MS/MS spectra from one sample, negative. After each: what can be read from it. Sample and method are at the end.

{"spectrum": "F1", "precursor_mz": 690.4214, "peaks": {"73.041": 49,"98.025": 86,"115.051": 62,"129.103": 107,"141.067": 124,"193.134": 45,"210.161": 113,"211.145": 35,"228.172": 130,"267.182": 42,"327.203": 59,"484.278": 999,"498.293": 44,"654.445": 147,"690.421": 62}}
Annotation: Mass differences fit HCl to 654.445. Peaks explained: 654.445 C33H60N5O8-, 484.278 C22H38N5O7-. Likely formula C33H61N5O8 ([M+Cl]-, ion C33H61ClN5O8-).

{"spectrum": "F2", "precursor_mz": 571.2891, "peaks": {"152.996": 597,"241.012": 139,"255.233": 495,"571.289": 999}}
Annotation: Main product ions: 255.233 C16H31O2-, 152.996 C3H6O5P-. Tentatively the lipid LPI 16:0 (C25H49O12P, [M-H]-).

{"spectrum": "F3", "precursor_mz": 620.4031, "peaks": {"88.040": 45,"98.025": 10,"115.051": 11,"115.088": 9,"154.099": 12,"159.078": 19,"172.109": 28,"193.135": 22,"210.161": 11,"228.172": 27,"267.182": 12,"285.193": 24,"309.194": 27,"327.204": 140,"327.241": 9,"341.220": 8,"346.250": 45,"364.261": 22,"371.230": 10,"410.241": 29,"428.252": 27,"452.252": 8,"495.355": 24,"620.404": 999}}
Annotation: Peaks explained: 410.241 C19H32N5O5-, 346.250 C20H32N3O2-, 327.204 C15H27N4O4-, 309.194 C15H25N4O3-, 172.109 C7H14N3O2-, 88.040 C3H6NO2-. Best ion formula, uncertain: C32H54N5O7-.

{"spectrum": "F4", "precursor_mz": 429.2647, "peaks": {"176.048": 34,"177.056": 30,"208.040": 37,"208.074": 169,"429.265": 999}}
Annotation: Likely formula C26H38O5 ([M-H]-, ion C26H37O5-). Class: Prenol lipids.
Structure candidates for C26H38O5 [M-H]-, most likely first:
- 0.25 COC(=O)C1=C(C)C(C)(CC=C(C)CCC=C(C)CCC2OC2(C)C)C(=O)C(C)=C1O
- 0.23 C=C1CCC(O)C(C)(C)C1CCC(C)=CCC1(C)C(=O)C(C)=C(O)C(C(=O)OC)=C1C
- 0.05 Simplicissin, COC(=O)C1=C(C)C2(C)CC3(OC2=C(C)C1=O)C(C)CCC1C(C)(C)C(O)CCC13C
- 0.04 COC(=O)C1=C(O)C(C)(CC=C(C)CCC=C(C)CCC2OC2(C)C)C(=O)C(C)=C1C
- 0.43 other

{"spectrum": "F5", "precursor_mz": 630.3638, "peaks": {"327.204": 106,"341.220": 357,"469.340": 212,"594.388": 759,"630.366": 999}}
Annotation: Mass differences fit HCl to 594.388. Fragment formulas: 594.388 C30H52N5O7-, 469.340 C24H45N4O5-, 341.220 C16H29N4O4-. Likely formula C30H53N5O7 ([M+Cl]-, ion C30H53ClN5O7-). Class: Peptidomimetics.
Structure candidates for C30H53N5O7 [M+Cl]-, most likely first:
- 0.10 emericellamide C, CCCCCCCC1OC(=O)C(C)NC(=O)C(C)NC(=O)C(CC(C)C)NC(=O)C(C(C)C)NC(=O)CNC(=O)C1C
- 0.09 CCCCCCCC1OC(=O)C(CC(C)C)NC(=O)C(C(C)C)NC(=O)C(C)NC(=O)C(C)NC(=O)CNC(=O)C1C
- 0.07 emericellamide D, CCCCCCC(C)C1CC(=O)NCC(=O)NC(C(C)C)C(=O)NC(CC(C)C)C(=O)NC(C)C(=O)NC(C)C(=O)O1
- 0.04 CCCCC(C)C1CC(=O)NCC(=O)NC(C(C)C)C(=O)NC(CC(C)C)C(=O)NC(C)C(=O)NC(C(C)C)C(=O)O1
- 0.70 other

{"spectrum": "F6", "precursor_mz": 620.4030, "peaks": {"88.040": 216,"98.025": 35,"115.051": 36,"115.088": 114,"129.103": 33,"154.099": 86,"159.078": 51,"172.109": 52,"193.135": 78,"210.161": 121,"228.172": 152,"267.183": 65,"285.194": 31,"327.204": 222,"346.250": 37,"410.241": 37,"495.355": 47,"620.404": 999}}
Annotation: Likely formula C32H55N5O7 ([M-H]-, ion C32H54N5O7-).

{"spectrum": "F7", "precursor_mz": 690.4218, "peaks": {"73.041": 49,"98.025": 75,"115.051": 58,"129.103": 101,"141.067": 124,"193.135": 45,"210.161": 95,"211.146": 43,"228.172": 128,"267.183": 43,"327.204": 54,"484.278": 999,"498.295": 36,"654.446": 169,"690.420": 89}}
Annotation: Mass differences fit HCl to 654.446. Assigned ions: 654.446 C33H60N5O8-, 228.172 C11H22N3O2-, 210.161 C11H20N3O-, 141.067 C6H9N2O2-, 129.103 C6H13N2O-, 98.025 C4H4NO2-. Likely formula C33H61N5O8 ([M+Cl]-, ion C33H61ClN5O8-).

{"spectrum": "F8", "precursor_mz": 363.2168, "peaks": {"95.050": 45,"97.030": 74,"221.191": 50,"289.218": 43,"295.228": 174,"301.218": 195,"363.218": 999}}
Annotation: Mass differences fit C2H2O3 to 289.218. Ion formula C21H31O5-; adduct and structure open. A better scan would help confirm this.

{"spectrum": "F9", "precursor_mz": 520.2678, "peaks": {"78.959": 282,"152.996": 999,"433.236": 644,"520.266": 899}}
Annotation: Assigned ions: 433.236 C21H38O7P-, 152.996 C3H6O5P-. Tentatively the lipid LPS 18:2 (C24H44NO9P, [M-H]-).

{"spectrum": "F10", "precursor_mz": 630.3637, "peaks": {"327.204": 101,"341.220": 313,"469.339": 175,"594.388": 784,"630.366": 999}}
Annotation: Mass differences fit HCl to 594.388. Fragment formulas: 594.388 C30H52N5O7-, 469.339 C24H45N4O5-, 341.220 C16H29N4O4-, 327.204 C15H27N4O4-. Likely formula C30H53N5O7 ([M+Cl]-, ion C30H53ClN5O7-).
Structure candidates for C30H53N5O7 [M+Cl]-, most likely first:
- 0.10 emericellamide C, CCCCCCCC1OC(=O)C(C)NC(=O)C(C)NC(=O)C(CC(C)C)NC(=O)C(C(C)C)NC(=O)CNC(=O)C1C
- 0.09 CCCCCCCC1OC(=O)C(CC(C)C)NC(=O)C(C(C)C)NC(=O)C(C)NC(=O)C(C)NC(=O)CNC(=O)C1C
- 0.07 emericellamide D, CCCCCCC(C)C1CC(=O)NCC(=O)NC(C(C)C)C(=O)NC(CC(C)C)C(=O)NC(C)C(=O)NC(C)C(=O)O1
- 0.04 CCCCC(C)C1CC(=O)NCC(=O)NC(C(C)C)C(=O)NC(CC(C)C)C(=O)NC(C)C(=O)NC(C(C)C)C(=O)O1
- 0.70 other

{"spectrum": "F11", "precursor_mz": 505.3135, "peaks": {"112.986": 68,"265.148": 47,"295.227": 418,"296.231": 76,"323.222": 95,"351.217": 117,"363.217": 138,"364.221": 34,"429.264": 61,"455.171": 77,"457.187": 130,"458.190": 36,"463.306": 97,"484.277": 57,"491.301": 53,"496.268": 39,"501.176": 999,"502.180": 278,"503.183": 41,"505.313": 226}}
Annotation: Best ion formula, uncertain: C25H47NO7P-. What was isolated is the M+1 isotope of that ion.

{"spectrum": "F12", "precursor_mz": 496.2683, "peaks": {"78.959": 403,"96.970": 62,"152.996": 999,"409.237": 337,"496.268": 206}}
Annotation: Assigned ions: 152.996 C3H6O5P-, 78.959 O3P-. Likely the lipid LPS 16:0 (C22H44NO9P, [M-H]-).

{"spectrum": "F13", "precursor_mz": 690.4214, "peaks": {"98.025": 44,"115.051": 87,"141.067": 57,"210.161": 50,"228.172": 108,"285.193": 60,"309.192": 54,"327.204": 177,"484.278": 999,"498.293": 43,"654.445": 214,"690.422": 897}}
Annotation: Mass differences fit HCl to 654.445. Fragments: 654.445 C33H60N5O8-, 484.278 C22H38N5O7-. Likely formula C33H61N5O8 ([M+Cl]-, ion C33H61ClN5O8-).

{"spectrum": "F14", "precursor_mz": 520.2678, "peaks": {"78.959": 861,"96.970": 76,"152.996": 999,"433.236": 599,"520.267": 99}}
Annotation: Assigned ions: 433.236 C21H38O7P-, 152.996 C3H6O5P-, 96.970 H2O4P-, 78.959 O3P-. Likely formula C24H44NO9P ([M-H]-, ion C24H43NO9P-).

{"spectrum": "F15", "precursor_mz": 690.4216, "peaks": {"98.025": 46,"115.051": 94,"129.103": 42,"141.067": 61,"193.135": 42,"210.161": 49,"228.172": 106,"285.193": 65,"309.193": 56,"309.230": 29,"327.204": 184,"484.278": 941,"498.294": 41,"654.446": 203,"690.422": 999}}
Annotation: Mass differences fit HCl to 654.446. Peaks explained: 654.446 C33H60N5O8-, 484.278 C22H38N5O7-. Likely formula C33H61N5O8 ([M+Cl]-, ion C33H61ClN5O8-).

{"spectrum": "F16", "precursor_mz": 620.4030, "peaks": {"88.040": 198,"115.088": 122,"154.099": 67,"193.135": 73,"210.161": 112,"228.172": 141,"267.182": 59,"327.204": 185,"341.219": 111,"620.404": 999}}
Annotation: Peaks explained: 327.204 C15H27N4O4-, 228.172 C11H22N3O2-, 115.088 C5H11N2O-, 88.040 C3H6NO2-. Likely formula C32H55N5O7 ([M-H]-, ion C32H54N5O7-).
